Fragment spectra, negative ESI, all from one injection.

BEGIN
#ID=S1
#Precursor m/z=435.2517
409.236 ... 100 [C19H38O7P- loss of C2H2]
435.252 ... 67 [precursor]
423.251 ... 52
425.258 ... 41
410.239 ... 21
424.255 ... 11
426.260 ... 9
411.241 ... 3
END
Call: Likely formula C21H41O7P ([M-H]-, ion C21H40O7P-). Class: Glycerophospholipids. A better scan would help confirm this.

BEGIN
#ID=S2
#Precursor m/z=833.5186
671.466 ... 100 [C37H68O8P-]
833.519 ... 86 [precursor]
742.503 ... 61
695.466 ... 42 [C39H68O8P-]
672.469 ... 41
409.236 ... 31 [C19H38O7P-]
506.288 ... 31 [C28H42O8-•]
743.507 ... 26
435.252 ... 21 [C21H40O7P-]
673.478 ... 17
696.469 ... 16
423.251 ... 16 [C20H40O7P-]
697.480 ... 15 [C39H70O8P-]
621.341 ... 13 [C30H54O11P-]
425.258 ... 13
758.498 ... 11
321.210 ... 9
738.508 ... 7
END
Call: Likely formula C43H79O13P ([M-H]-, ion C43H78O13P-). Class: Glycerophospholipids. A better scan would help confirm this.

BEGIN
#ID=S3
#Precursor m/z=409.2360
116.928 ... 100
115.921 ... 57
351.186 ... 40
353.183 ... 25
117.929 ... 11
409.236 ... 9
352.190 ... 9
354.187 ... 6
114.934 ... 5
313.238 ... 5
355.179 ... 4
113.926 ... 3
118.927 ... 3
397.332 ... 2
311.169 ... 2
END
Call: Composition C19H38O7P-; not identified further. A better scan would help confirm this. Much of the strong signal is not assigned to this ion.

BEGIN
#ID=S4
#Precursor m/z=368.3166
368.318 ... 100 [precursor]
130.087 ... 42 [C6H12NO2-]
300.263 ... 4
324.328 ... 4 [C21H42NO- loss of CO2]
254.256 ... 1
END
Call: Tentatively Leu-C16:0, CCCCCCCCCCCCCCCC(=O)NC(CC(C)C)C(=O)O or a related isomer (C22H43NO3, [M-H]-). Class: Carboxylic acids and derivatives.
Possible structures for C22H43NO3 [M-H]- (probability): Leu-C16:0, CCCCCCCCCCCCCCCC(=O)NC(CC(C)C)C(=O)O: 51%; N-Palmitoyl isoleucine, CCCCCCCCCCCCCCCC(=O)NC(C(=O)O)C(C)CC: 14%; 6-(hexadecanoylamino)hexanoic acid, CCCCCCCCCCCCCCCC(=O)NCCCCCC(=O)O: 9%; 2-(hexadecanoylamino)hexanoic acid, CCCCCCCCCCCCCCCC(=O)NC(CCCC)C(=O)O: 4%; none of these: 22%

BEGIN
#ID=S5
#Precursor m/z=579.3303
579.331 ... 100 [precursor]
78.959 ... 96 [O3P-]
255.233 ... 22 [C16H31O2-]
152.996 ... 11 [C3H6O5P-]
187.098 ... 6 [C9H15O4-]
125.097 ... 4 [C8H13O-]
391.226 ... 4
323.090 ... 3
END
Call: Likely the lipid PA 25:1;O2 (C28H53O10P, [M-H]-).

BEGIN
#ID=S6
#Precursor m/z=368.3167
368.317 ... 100 [precursor]
130.087 ... 40 [C6H12NO2-]
324.327 ... 4 [C21H42NO- loss of CO2]
END
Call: Likely formula C22H43NO3 ([M-H]-, ion C22H42NO3-). Class: Carboxylic acids and derivatives.
Possible structures for C22H43NO3 [M-H]- (probability): Leu-C16:0, CCCCCCCCCCCCCCCC(=O)NC(CC(C)C)C(=O)O: 30%; N-Palmitoyl isoleucine, CCCCCCCCCCCCCCCC(=O)NC(C(=O)O)C(C)CC: 13%; 6-(hexadecanoylamino)hexanoic acid, CCCCCCCCCCCCCCCC(=O)NCCCCCC(=O)O: 4%; none of these: 53%

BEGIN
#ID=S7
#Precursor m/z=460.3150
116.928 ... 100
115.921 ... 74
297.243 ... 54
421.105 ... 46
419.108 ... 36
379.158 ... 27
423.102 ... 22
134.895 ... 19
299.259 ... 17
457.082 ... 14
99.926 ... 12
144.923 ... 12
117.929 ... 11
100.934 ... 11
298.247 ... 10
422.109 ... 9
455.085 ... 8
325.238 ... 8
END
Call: Composition C28H43O5-; not identified further. The selected precursor is its M+1 isotope peak.

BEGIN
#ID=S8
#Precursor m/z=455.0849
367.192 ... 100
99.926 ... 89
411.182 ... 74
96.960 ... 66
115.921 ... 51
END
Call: Likely inorganic or metal-containing ion.

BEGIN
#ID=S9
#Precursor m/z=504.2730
504.273 ... 100 [precursor]
279.233 ... 99 [C18H31O2-]
152.996 ... 8 [C3H6O5P-]
END
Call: Likely formula C24H44NO8P ([M-H]-, ion C24H43NO8P-). Class: Glycerophospholipids.
Possible structures for C24H44NO8P [M-H]- (probability): CCCCCC=CCC=CCCCCCCCC(=O)OCC(O)COP(=O)(O)OCCNC=O (in silico): 18%; CCCCC=CCC=CCCCCCCCC(=O)NCCOP(=O)(O)OCC(O)COC(C)=O: 6%; none of these: 76%

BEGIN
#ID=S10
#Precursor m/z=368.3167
130.087 ... 100 [C6H12NO2-]
368.317 ... 97 [precursor]
300.263 ... 4
END
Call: Tentatively Leu-C16:0, CCCCCCCCCCCCCCCC(=O)NC(CC(C)C)C(=O)O or a related isomer (C22H43NO3, [M-H]-). Class: Carboxylic acids and derivatives.
Possible structures for C22H43NO3 [M-H]- (probability): Leu-C16:0, CCCCCCCCCCCCCCCC(=O)NC(CC(C)C)C(=O)O: 51%; N-Palmitoyl isoleucine, CCCCCCCCCCCCCCCC(=O)NC(C(=O)O)C(C)CC: 14%; 6-(hexadecanoylamino)hexanoic acid, CCCCCCCCCCCCCCCC(=O)NCCCCCC(=O)O: 9%; 2-(hexadecanoylamino)hexanoic acid, CCCCCCCCCCCCCCCC(=O)NC(CCCC)C(=O)O: 4%; none of these: 22%

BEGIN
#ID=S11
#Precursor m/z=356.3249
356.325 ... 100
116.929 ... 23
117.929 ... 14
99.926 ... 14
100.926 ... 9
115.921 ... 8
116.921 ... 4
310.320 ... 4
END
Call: Best ion formula, uncertain: C22H43O3-. The selected precursor is its M+1 isotope peak.

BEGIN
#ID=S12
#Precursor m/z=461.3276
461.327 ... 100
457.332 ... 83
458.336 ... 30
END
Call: Composition C28H45O5-; not identified further. A better scan would help confirm this. Much of the strong signal is not assigned to this ion.

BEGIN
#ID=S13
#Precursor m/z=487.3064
441.301 ... 100 [C28H41O4- loss of CH2O2]
413.306 ... 61 [C27H41O3- loss of C2H2O3]
423.291 ... 53 [C28H39O3- loss of CH2O2 + H2O]
END
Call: Composition C29H43O6-; not identified further.

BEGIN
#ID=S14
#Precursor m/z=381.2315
96.960 ... 100 [HO4S-]
381.232 ... 85 [precursor]
79.957 ... 14
END
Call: Tentatively 2-(2-tetradecoxyethoxy)ethyl hydrogen sulfate, CCCCCCCCCCCCCCOCCOCCOS(=O)(=O)O or a related isomer (C18H38O6S, [M-H]-). Class: Organic sulfuric acids and derivatives.
Possible structures for C18H38O6S [M-H]- (probability): 2-(2-tetradecoxyethoxy)ethyl hydrogen sulfate, CCCCCCCCCCCCCCOCCOCCOS(=O)(=O)O: 60%; none of these: 40%

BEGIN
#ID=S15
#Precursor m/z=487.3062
441.301 ... 100 [C28H41O4- loss of CH2O2]
487.307 ... 83 [precursor]
413.306 ... 56 [C27H41O3- loss of C2H2O3]
END
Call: Composition C29H43O6-; not identified further.

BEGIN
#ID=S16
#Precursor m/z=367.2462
299.259 ... 100 [C18H35O3- loss of CHNaO2]
253.254 ... 73 [C17H33O-]
367.244 ... 19 [precursor]
END
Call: Likely formula C18H36O3 ([M-H+HCOONa]-, ion C19H36NaO5-). This ion alone may not settle the call.

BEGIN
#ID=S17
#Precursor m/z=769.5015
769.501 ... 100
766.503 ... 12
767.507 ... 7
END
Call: Composition C42H74O10P-; not identified further. A better scan would help confirm this.

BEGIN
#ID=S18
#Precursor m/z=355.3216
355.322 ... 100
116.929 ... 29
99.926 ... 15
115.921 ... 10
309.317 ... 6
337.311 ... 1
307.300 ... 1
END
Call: Best ion formula, uncertain: C22H43O3-.

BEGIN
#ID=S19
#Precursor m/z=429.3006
137.061 ... 100 [C8H9O2-]
291.233 ... 99 [C19H31O2-]
429.302 ... 91 [precursor]
END
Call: Composition C27H41O4-; not identified further. Class: Prenol lipids.

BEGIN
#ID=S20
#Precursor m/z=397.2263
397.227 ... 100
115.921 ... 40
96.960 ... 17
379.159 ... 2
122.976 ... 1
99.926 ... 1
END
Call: Likely formula C18H38O7S ([M-H]-, ion C18H37O7S-).

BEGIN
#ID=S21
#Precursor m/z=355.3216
355.322 ... 100 [precursor]
309.316 ... 2 [C21H41O- loss of CH2O2]
337.311 ... 1 [C22H41O2- loss of H2O]
END
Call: Composition C22H43O3-; not identified further. Class: Fatty Acyls.

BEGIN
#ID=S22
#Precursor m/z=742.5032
671.466 ... 100 [C37H68O8P- loss of C3H5NO]
742.503 ... 61 [precursor]
695.466 ... 42 [C39H68O8P- loss of CH5NO]
672.469 ... 41
409.236 ... 31 [C19H38O7P-]
506.288 ... 31 [C24H45NO8P-]
435.252 ... 21 [C21H40O7P-]
696.469 ... 16
423.251 ... 16 [C20H40O7P-]
697.480 ... 15 [C39H70O8P- loss of CH3NO]
425.258 ... 13
321.210 ... 9
738.508 ... 7
410.239 ... 7
698.484 ... 6
436.255 ... 4
424.255 ... 3
507.295 ... 3
END
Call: Likely formula C40H74NO9P ([M-H]-, ion C40H73NO9P-). Class: Glycerophospholipids. A better scan would help confirm this.
Possible structures for C40H74NO9P [M-H]- (probability): CCCCCC=CCC=CCCCCCCCC(=O)OC(COC(=O)CCCCCCCCCCCCCCC)COP(=O)(O)OCCNC=O (in silico): 11%; none of these: 89%

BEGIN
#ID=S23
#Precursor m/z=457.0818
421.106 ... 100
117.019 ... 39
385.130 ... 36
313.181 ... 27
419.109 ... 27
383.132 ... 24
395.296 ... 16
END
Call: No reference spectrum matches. No confident formula. Mass differences fit HCl to 421.106. Low-mass fragments fit 117.019 C4H5O4-.

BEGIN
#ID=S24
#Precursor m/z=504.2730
279.233 ... 100 [C18H31O2-]
504.273 ... 84 [precursor]
152.996 ... 9 [C3H6O5P-]
END
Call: Likely formula C24H44NO8P ([M-H]-, ion C24H43NO8P-). Class: Glycerophospholipids.
Possible structures for C24H44NO8P [M-H]- (probability): CCCCCC=CCC=CCCCCCCCC(=O)OCC(O)COP(=O)(O)OCCNC=O (in silico): 18%; CCCCC=CCC=CCCCCCCCC(=O)NCCOP(=O)(O)OCC(O)COC(C)=O: 6%; none of these: 76%

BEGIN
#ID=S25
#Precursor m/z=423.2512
152.996 ... 100 [C3H6O5P-]
423.253 ... 85 [precursor]
78.959 ... 28 [O3P-]
355.322 ... 27
171.006 ... 3
96.970 ... 2
269.249 ... 2
96.960 ... 2
255.234 ... 2
END
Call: Tentatively the lipid LPA 17:0 (C20H41O7P, [M-H]-).
